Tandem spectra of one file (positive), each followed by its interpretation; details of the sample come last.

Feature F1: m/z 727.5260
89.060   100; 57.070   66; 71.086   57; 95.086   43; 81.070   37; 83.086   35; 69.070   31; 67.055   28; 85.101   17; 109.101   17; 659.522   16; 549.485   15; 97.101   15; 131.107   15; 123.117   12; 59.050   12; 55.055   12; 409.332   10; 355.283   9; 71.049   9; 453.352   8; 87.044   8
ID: Candidate ion formulas, none certain: C41H76O8P+ (score 0.69, explains 96%). If right, neutral C41H75O8P, [M+H]+. Under C41H76O8P+: assigned ions: 409.332 C25H45O4+, 355.283 C21H39O4+, 131.107 C7H15O2+, 123.117 C9H15+, 109.101 C8H13+, 97.101 C7H13+, 95.086 C7H11+, 87.044 C4H7O2+, 85.101 C6H13+, 83.086 C6H11+, 81.070 C6H9+, 71.086 C5H11+, 71.049 C4H7O+, 69.070 C5H9+, 67.055 C5H7+, 59.050 C3H7O+, 57.070 C4H9+, 55.055 C4H7+. RT 588 s.

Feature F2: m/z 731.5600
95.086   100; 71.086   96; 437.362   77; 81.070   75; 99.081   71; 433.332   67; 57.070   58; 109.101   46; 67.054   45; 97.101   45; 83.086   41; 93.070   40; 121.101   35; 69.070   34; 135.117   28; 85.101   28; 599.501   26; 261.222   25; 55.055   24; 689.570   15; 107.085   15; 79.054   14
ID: Best ion formula, uncertain: C43H80KO6+. RT 591 s.
Peak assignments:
  m/z 55.055 C4H7+
  m/z 57.070 C4H9+
  m/z 67.054 C5H7+
  m/z 69.070 C5H9+
  m/z 71.086 C5H11+
  m/z 79.054 C6H7+
  m/z 81.070 C6H9+
  m/z 83.086 C6H11+
  m/z 85.101 C6H13+
  m/z 93.070 C7H9+
  m/z 95.086 C7H11+
  m/z 97.101 C7H13+
  m/z 99.081 C6H11O+
  m/z 107.085 C8H11+
  m/z 109.101 C8H13+
  m/z 121.101 C9H13+
  m/z 135.117 C10H15+
  m/z 261.222 C18H29O+
  m/z 433.332 C27H45O4+
  m/z 437.362 C27H49O4+

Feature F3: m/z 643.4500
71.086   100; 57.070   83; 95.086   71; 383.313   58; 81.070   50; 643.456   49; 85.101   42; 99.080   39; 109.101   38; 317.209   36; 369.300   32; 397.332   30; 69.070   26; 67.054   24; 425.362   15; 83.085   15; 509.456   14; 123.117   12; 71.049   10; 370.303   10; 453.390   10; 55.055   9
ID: By mass alone: 123.117 C9H15+, 109.101 C8H13+, 99.080 C6H11O+, 95.086 C7H11+, 85.101 C6H13+, 83.085 C6H11+, 81.070 C6H9+, 71.086 C5H11+, 71.049 C4H7O+, 69.070 C5H9+, 67.054 C5H7+, 57.070 C4H9+, 55.055 C4H7+. RT 592 s.

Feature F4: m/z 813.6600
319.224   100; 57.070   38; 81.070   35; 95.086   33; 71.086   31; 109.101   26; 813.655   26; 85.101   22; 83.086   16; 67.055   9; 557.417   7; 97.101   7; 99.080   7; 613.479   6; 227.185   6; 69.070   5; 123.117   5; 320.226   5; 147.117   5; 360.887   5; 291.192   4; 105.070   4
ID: By mass alone: 123.117 C9H15+, 109.101 C8H13+, 97.101 C7H13+, 95.086 C7H11+, 85.101 C6H13+, 83.086 C6H11+, 81.070 C6H9+, 71.086 C5H11+, 69.070 C5H9+, 67.055 C5H7+, 57.070 C4H9+. RT 595 s.

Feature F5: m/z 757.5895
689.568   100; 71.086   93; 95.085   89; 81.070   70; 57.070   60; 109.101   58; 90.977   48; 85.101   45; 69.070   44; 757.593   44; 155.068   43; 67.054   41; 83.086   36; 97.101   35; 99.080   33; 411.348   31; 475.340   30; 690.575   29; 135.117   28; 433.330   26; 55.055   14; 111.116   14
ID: By mass alone: 135.117 C10H15+, 111.116 C8H15+, 109.101 C8H13+, 99.080 C6H11O+, 97.101 C7H13+, 95.085 C7H11+, 85.101 C6H13+, 83.086 C6H11+, 81.070 C6H9+, 71.086 C5H11+, 69.070 C5H9+, 67.054 C5H7+, 57.070 C4H9+, 55.055 C4H7+. RT 600 s.

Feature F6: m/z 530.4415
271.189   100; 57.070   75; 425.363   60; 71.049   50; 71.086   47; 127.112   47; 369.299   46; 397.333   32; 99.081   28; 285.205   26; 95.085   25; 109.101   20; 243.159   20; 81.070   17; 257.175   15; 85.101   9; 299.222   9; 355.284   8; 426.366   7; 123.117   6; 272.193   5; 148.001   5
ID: Best ion formula, uncertain: C30H60NO6+. RT 604 s.
Peak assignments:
  m/z 57.070 C4H9+
  m/z 71.049 C4H7O+
  m/z 71.086 C5H11+
  m/z 81.070 C6H9+
  m/z 85.101 C6H13+
  m/z 95.085 C7H11+
  m/z 99.081 C6H11O+
  m/z 109.101 C8H13+
  m/z 123.117 C9H15+
  m/z 127.112 C8H15O+
  m/z 243.159 C13H23O4+
  m/z 257.175 C14H25O4+
  m/z 271.189 C15H27O4+
  m/z 285.205 C16H29O4+
  m/z 299.222 C17H31O4+
  m/z 355.284 C21H39O4+
  m/z 369.299 C22H41O4+
  m/z 397.333 C24H45O4+
  m/z 425.363 C26H49O4+

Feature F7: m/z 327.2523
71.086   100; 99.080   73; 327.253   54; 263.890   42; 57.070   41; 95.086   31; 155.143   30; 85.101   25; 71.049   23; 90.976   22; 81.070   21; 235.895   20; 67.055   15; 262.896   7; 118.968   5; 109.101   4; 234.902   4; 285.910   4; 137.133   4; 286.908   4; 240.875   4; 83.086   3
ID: Best ion formula, uncertain: C19H35O4+. May be an in-source fragment. RT 610 s.
Peak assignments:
  m/z 57.070 C4H9+
  m/z 67.055 C5H7+
  m/z 71.049 C4H7O+
  m/z 71.086 C5H11+
  m/z 81.070 C6H9+
  m/z 85.101 C6H13+
  m/z 95.086 C7H11+
  m/z 99.080 C6H11O+
  m/z 109.101 C8H13+
  m/z 155.143 C10H19O+
  m/z 327.253 C19H35O4+ precursor

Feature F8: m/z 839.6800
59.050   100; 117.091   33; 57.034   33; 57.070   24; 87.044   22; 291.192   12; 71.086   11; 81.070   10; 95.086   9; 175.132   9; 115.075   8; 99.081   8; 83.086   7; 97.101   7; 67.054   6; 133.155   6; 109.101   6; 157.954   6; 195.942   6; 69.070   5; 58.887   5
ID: By mass alone: 117.091 C6H13O2+, 115.075 C6H11O2+, 109.101 C8H13+, 99.081 C6H11O+, 97.101 C7H13+, 95.086 C7H11+, 87.044 C4H7O2+, 83.086 C6H11+, 81.070 C6H9+, 71.086 C5H11+, 67.054 C5H7+, 59.050 C3H7O+, 57.070 C4H9+, 57.034 C3H5O+. RT 612 s.

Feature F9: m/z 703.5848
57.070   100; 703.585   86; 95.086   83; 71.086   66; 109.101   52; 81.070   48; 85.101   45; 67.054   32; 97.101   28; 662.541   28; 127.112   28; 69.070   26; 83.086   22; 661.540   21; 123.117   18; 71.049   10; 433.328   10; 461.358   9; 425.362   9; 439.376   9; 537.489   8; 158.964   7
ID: Best ion formula, uncertain: C42H80NaO6+. RT 627 s.
Peak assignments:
  m/z 57.070 C4H9+
  m/z 67.054 C5H7+
  m/z 69.070 C5H9+
  m/z 71.049 C4H7O+
  m/z 71.086 C5H11+
  m/z 81.070 C6H9+
  m/z 83.086 C6H11+
  m/z 85.101 C6H13+
  m/z 95.086 C7H11+
  m/z 97.101 C7H13+
  m/z 109.101 C8H13+
  m/z 123.117 C9H15+
  m/z 127.112 C8H15O+
  m/z 425.362 C26H49O4+
  m/z 433.328 C25H46NaO4+
  m/z 439.376 C25H52NaO4+
  m/z 461.358 C27H50NaO4+
  m/z 537.489 C34H65O4+
  m/z 661.540 C39H74NaO6+ (loss of C3H6)
  m/z 703.585 C42H80NaO6+ precursor

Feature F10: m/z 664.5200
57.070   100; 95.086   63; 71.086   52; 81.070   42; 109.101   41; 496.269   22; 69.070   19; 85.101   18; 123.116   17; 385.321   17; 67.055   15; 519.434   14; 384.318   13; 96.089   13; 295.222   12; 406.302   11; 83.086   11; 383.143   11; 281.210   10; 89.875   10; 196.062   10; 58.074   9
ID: By mass alone: 123.116 C9H15+, 109.101 C8H13+, 95.086 C7H11+, 85.101 C6H13+, 83.086 C6H11+, 81.070 C6H9+, 71.086 C5H11+, 69.070 C5H9+, 67.055 C5H7+, 57.070 C4H9+. RT 627 s.

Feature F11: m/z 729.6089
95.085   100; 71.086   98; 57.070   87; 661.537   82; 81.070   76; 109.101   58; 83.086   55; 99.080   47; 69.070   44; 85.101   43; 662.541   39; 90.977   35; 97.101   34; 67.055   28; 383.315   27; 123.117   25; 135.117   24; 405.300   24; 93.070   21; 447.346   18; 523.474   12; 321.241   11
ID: By mass alone: 135.117 C10H15+, 123.117 C9H15+, 109.101 C8H13+, 99.080 C6H11O+, 97.101 C7H13+, 95.085 C7H11+, 93.070 C7H9+, 85.101 C6H13+, 83.086 C6H11+, 81.070 C6H9+, 71.086 C5H11+, 69.070 C5H9+, 67.055 C5H7+, 57.070 C4H9+. RT 639 s.

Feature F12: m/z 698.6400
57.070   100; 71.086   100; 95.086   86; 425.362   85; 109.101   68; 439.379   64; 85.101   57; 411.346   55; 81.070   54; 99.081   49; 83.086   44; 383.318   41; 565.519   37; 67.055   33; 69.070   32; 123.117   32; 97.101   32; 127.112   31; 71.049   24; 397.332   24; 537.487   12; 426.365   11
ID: By mass alone: 127.112 C8H15O+, 123.117 C9H15+, 109.101 C8H13+, 99.081 C6H11O+, 97.101 C7H13+, 95.086 C7H11+, 85.101 C6H13+, 83.086 C6H11+, 81.070 C6H9+, 71.086 C5H11+, 71.049 C4H7O+, 69.070 C5H9+, 67.055 C5H7+, 57.070 C4H9+. Candidate ion formulas, none certain: C41H84N3O5+ (score 0.23, explains 100%). RT 649 s.

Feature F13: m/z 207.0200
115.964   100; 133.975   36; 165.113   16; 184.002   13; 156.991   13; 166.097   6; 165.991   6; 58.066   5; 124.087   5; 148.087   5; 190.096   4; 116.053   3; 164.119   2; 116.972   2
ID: Unknown. RT 659 s.

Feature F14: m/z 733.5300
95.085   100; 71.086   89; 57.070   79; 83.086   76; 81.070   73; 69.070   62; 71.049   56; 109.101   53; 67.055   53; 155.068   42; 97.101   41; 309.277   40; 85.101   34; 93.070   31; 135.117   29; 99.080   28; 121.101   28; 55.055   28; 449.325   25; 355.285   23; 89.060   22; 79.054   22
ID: By mass alone: 135.117 C10H15+, 121.101 C9H13+, 109.101 C8H13+, 99.080 C6H11O+, 97.101 C7H13+, 95.085 C7H11+, 93.070 C7H9+, 89.060 C4H9O2+, 85.101 C6H13+, 83.086 C6H11+, 81.070 C6H9+, 79.054 C6H7+, 71.086 C5H11+, 71.049 C4H7O+, 69.070 C5H9+, 67.055 C5H7+, 57.070 C4H9+, 55.055 C4H7+. Commonly read as 89.060 (polyethylene glycol unit), though other structures fit. RT 673 s.

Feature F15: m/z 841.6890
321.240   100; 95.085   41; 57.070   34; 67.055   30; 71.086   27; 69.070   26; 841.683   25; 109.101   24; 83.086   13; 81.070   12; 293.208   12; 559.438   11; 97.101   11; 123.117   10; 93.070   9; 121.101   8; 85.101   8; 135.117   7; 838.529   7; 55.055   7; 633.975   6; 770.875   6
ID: By mass alone: 135.117 C10H15+, 123.117 C9H15+, 121.101 C9H13+, 109.101 C8H13+, 97.101 C7H13+, 95.085 C7H11+, 93.070 C7H9+, 85.101 C6H13+, 83.086 C6H11+, 81.070 C6H9+, 71.086 C5H11+, 69.070 C5H9+, 67.055 C5H7+, 57.070 C4H9+, 55.055 C4H7+. RT 673 s.

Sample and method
Source given for the study: food fermentation metagenome
Acquired on: Q Exactive
Preparation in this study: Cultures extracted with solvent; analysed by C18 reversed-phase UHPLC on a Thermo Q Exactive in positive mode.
Method: C18 RP-UHPLC positive, Q Exactive
Treatment: monoculture
Dataset: cheese cultures - Jan 2018
Tags: cheese, bacteria, fungi, untargeted
Accession: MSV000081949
